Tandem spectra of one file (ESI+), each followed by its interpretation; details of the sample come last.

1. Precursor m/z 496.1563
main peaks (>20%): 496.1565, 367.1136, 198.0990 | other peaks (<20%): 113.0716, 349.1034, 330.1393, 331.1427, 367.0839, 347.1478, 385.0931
Ion formula probably C20H23N7NaO7+. (p = 0.55).
Peak assignments: m/z 113.0716 C5H9N2O+; m/z 347.1478 C15H19N6O4+ loss of C5H4NNaO3; m/z 367.1136 C15H16N6NaO4+ loss of C5H7NO3; m/z 496.1565 C20H23N7NaO7+ precursor
Candidates for C20H23N7O7 [M+Na]+, with the chance of each: 10-Formyltetrahydrofolate, Nc1nc2c(c(=O)[nH]1)NC(CN(C=O)c1ccc(C(=O)NC(CCC(=O)O)C(=O)O)cc1)CN2, p=0.21; Folinic acid, Nc1nc(=O)c2c([nH]1)NCC(CNc1ccc(C(=O)NC(CCC(=O)O)C(=O)O)cc1)N2C=O, p=0.12; other, p=0.67

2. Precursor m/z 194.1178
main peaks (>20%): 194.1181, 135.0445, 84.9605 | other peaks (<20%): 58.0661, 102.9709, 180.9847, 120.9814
[M]+ of C11H16NO2; best candidate, uncertain: (4-carboxyphenyl)methyl-trimethylazanium, C[N+](C)(C)Cc1ccc(C(=O)O)cc1. (p = 0.53).
Peak assignments: m/z 58.0661 C3H8N+ loss of C8H8O2; m/z 135.0445 C8H7O2+ loss of C3H9N; m/z 194.1181 C11H16NO2+ precursor
Candidates for C11H16NO2 [M]+, with the chance of each: (4-carboxyphenyl)methyl-trimethylazanium, C[N+](C)(C)Cc1ccc(C(=O)O)cc1, p=0.53; (3-carboxyphenyl)methyl-trimethylazanium, C[N+](C)(C)Cc1cccc(C(=O)O)c1, p=0.05; other, p=0.42

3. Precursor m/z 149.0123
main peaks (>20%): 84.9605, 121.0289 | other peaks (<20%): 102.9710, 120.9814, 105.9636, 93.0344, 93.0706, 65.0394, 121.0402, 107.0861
Losses from the precursor: C2H6O to 102.9710. Formula: undetermined. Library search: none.

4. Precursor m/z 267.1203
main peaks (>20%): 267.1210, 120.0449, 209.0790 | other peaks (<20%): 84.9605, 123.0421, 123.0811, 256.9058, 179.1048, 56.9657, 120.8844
Ion formula probably C12H20NaO5+. This spectrum alone may not be enough to confirm it.

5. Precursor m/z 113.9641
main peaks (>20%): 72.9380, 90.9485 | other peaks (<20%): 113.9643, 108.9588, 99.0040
Likely iron adduct ion: FeC2H4NO+. (p = 0.97).

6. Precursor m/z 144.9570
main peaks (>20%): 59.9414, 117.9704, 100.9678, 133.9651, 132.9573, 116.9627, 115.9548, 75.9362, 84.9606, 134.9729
Likely inorganic or metal-containing ion. (p = 0.80).

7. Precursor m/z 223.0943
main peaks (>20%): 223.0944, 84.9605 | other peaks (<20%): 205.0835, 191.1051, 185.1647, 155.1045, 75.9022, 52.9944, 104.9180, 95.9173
Ion formula probably C10H16NaO4+. A better scan would help confirm this.

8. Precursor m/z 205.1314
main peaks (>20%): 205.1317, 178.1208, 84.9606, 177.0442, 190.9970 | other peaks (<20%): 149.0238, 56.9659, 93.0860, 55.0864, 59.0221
Ion formula probably C10H18N2NaO+.

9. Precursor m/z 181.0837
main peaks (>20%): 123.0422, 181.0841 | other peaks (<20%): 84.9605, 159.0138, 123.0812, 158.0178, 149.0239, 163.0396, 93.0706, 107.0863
Ion formula probably C8H14NaO3+. (p = 0.87).
Peak assignments: m/z 93.0706 C7H9+ loss of CH5NaO3; m/z 107.0863 C8H11+ loss of H3NaO3; m/z 123.0422 C5H8NaO2+ loss of C3H6O; m/z 123.0812 C8H11O+ loss of H3NaO2; m/z 181.0841 C8H14NaO3+ precursor
Candidates for C8H14O3 [M+Na]+, with the chance of each: 1-hydroxypropyl 2-methylbut-2-enoate, CC=C(C)C(=O)OC(O)CC, p=0.27; 4-hydroxy-4-methylheptane-2,6-dione, CC(=O)CC(C)(O)CC(C)=O, p=0.09; 1-hydroxypropyl 3-methylbut-2-enoate, CCC(O)OC(=O)C=C(C)C, p=0.07; 6-hydroxy-6-methylheptane-2,4-dione, CC(=O)CC(=O)CC(C)(C)O, p=0.06; other, p=0.51

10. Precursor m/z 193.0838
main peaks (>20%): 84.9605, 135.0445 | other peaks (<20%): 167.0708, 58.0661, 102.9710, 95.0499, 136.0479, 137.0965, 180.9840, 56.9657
By mass alone: 137.0965 C9H13O+, 95.0499 C6H7O+. Formula: undetermined. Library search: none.

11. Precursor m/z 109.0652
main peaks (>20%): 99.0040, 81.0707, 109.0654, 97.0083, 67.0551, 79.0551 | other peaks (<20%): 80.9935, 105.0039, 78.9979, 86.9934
The ion is C7H9O+.

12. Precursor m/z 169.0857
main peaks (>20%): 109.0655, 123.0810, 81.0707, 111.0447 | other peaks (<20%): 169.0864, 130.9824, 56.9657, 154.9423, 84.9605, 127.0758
Likely formula C9H12O3 ([M+H]+, ion C9H13O3+). (p = 0.90).
Peak assignments: m/z 81.0707 C6H9+ loss of C3H4O3; m/z 109.0655 C7H9O+ loss of C2H4O2; m/z 111.0447 C6H7O2+ loss of C3H6O; m/z 123.0810 C8H11O+ loss of CH2O2; m/z 127.0758 C7H11O2+ loss of C2H2O; m/z 169.0864 C9H13O3+ precursor
Candidates for C9H12O3 [M+H]+, with the chance of each: 3-methyl-2-(3-oxobutyl)-2H-furan-5-one, CC(=O)CCC1OC(=O)C=C1C, p=0.18; 3,5-dimethyl-5-(2-oxopropyl)furan-2-one, CC(=O)CC1(C)C=C(C)C(=O)O1, p=0.14; CC(=O)CCC1=C(C)COC1=O (in silico), p=0.07; CC(=O)CC1OC(=O)C(C)=C1C (in silico), p=0.03; other, p=0.58

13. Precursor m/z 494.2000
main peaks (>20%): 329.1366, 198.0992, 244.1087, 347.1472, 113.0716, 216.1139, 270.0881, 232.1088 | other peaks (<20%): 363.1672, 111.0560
By mass alone: 113.0716 C5H9N2O+, 111.0560 C5H7N2O+. Ranked ion formulas (unconfirmed): C20H28N7O8+ (score 0.13, explains 94%). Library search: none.

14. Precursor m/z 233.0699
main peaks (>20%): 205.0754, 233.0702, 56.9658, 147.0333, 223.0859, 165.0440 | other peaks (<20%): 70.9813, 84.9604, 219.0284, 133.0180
Likely calcium adduct ion: CaC8H17O5+. (p = 0.61).

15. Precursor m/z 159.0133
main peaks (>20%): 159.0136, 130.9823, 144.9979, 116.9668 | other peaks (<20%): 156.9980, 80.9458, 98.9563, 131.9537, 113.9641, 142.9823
Likely inorganic or metal-containing ion. (p = 0.80).

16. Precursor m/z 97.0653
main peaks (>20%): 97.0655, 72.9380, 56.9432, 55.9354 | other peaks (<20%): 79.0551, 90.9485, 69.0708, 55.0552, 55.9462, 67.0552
Ion formula probably C6H9O+. This spectrum alone may not be enough to confirm it. Some main peaks are unassigned, so the spectrum may be mixed.

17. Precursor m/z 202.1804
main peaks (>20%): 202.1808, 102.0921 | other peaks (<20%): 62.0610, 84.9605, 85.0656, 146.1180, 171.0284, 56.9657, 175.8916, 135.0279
[M+H]+ of C11H23NO2, probably 4-Hydroxy-1-(2-hydroxyethyl)-2,2,6,6-tetramethylpiperidine, CC1(C)CC(O)CC(C)(C)N1CCO. Likely class: Piperidines. (p = 0.77).
Peak assignments: m/z 62.0610 C2H8NO+ loss of C9H16O; m/z 85.0656 C5H9O+ loss of C6H15NO; m/z 102.0921 C5H12NO+ loss of C6H12O; m/z 146.1180 C7H16NO2+ loss of C4H8; m/z 202.1808 C11H24NO2+ precursor
Candidates for C11H23NO2 [M+H]+, with the chance of each: 4-Hydroxy-1-(2-hydroxyethyl)-2,2,6,6-tetramethylpiperidine, CC1(C)CC(O)CC(C)(C)N1CCO, p=0.77; 1-(2-hydroxyethyl)-2,2,5,6-tetramethylpiperidin-4-ol, CC1C(O)CC(C)(C)N(CCO)C1C, p=0.04; 1-(2-hydroxyethyl)-2,2,5,5-tetramethylpiperidin-4-ol, CC1(C)CN(CCO)C(C)(C)CC1O, p=0.04; other, p=0.15

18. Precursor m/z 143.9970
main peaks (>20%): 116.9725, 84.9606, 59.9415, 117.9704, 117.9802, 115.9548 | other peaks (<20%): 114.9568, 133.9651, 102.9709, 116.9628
Likely inorganic or metal-containing ion. (p = 0.80).

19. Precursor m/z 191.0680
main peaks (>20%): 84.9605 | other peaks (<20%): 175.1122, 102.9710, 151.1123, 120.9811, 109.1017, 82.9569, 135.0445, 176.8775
The ion is C9H12NaO3+. This ion alone may not settle the call. Some main peaks are unassigned, so the spectrum may be mixed.

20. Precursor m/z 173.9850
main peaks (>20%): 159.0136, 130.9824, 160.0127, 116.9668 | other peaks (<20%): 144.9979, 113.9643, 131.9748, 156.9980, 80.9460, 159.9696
Likely inorganic or metal-containing ion. (p = 0.80).

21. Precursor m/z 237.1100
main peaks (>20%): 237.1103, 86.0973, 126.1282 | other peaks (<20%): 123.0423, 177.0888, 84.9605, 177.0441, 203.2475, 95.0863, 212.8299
Losses from the precursor: C2H4O2 to 177.0888. By mass alone: 95.0863 C7H11+, 86.0973 C5H12N+. Formula: undetermined. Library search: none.

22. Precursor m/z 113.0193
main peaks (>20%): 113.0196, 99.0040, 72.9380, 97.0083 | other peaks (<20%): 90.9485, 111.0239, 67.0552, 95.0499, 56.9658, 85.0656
Formula: undetermined. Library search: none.

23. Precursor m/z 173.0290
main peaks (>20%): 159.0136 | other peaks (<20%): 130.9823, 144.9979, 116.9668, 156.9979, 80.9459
Likely magnesium adduct ion: MgC4H6N4ONa+. (p = 0.83).

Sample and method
Instrument: Q Exactive
Run type: standard
Material: chemical standards for GNPS library
Project: MSMS-Chooser - GNPS00007
